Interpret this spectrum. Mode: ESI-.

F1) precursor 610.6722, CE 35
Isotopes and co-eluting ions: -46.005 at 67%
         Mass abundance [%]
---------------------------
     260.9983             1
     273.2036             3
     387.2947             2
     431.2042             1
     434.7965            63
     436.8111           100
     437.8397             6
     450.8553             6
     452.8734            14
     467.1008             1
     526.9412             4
Likely inorganic or metal-containing ion. Estimated probability 0.65. Observed at 659 s.

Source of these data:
Listed for the study as a whole: Petroselinum crispum, blank sample
Acquired on: LTQ-FT (Thermo Fisher Scientific)
This injection: treatment: cultivation shelf grown, 15N labeled; tissue: root; organism: Petroselinum crispum; cultivar: Paramount
Project: LC-MS analysis of parsley
Accession: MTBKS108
